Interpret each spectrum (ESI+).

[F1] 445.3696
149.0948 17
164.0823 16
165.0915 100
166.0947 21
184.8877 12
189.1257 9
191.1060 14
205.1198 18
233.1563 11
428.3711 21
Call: Ion formula probably C29H49O3+. Class: Prenol lipids. Elutes at 548 s.
Structure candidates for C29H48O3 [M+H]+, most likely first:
- 0.07 Cc1c(C)c2c(c(C)c1O)CC(=O)C(C)(CCCC(C)CCCC(C)CCCC(C)C)O2
- 0.06 Cc1c(C)c2c(c(C)c1O)CCC(C)(CCCC(C)CCCC(C)CCCC1(C)CO1)O2 (in silico)
- 0.05 Cc1c(C)c2c(c(C)c1O)CCC(C)(CCCC(C)CCCC(C)CCCC(C)C=O)O2 (in silico)
- 0.82 none of these
Assigned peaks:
- m/z 164.0823 C10H12O2+•
- m/z 165.0915 C10H13O2+
- m/z 191.1060 C12H15O2+

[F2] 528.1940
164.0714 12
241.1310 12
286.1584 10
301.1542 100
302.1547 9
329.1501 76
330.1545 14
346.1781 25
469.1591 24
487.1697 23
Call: No formula scored well. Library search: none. Elutes at 287 s.

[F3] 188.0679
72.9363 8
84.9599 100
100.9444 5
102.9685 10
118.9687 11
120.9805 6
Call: Composition C9H11NNaO2+; not identified further. Another ion of the same compound would help confirm this. Much of the strong signal is not assigned to this ion. Elutes at 65 s.

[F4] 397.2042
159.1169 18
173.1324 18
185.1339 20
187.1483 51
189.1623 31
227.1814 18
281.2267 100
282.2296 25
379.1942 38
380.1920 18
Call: C21H33O5S+; most likely C21H32O5S as [M+H]+. No structure assigned. Elutes at 278 s.

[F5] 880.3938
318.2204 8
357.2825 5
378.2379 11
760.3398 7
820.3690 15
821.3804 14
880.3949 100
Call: Ion formula probably C54H55N3NaO7+. Elutes at 402 s.

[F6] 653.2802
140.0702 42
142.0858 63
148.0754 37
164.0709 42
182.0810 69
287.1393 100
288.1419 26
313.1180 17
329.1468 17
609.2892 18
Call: Ion formula probably C33H41N4O10+. Elutes at 218 s.
Assigned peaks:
- m/z 140.0702 C7H10NO2+
- m/z 142.0858 C7H12NO2+
- m/z 148.0754 C9H10NO+
- m/z 164.0709 C9H10NO2+
- m/z 182.0810 C9H12NO3+
- m/z 287.1393 C16H19N2O3+
- m/z 313.1180 C17H17N2O4+

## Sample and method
Sample origin: Acinonyx jubatus
Instrument: maXis
Preparation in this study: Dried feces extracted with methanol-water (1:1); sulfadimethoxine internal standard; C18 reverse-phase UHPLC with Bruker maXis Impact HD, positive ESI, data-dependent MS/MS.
Material: feces
Health: healthy
Treatment: diet change to new meat diet
Method: C18 positive ESI maXis
Time: DAY 6
Data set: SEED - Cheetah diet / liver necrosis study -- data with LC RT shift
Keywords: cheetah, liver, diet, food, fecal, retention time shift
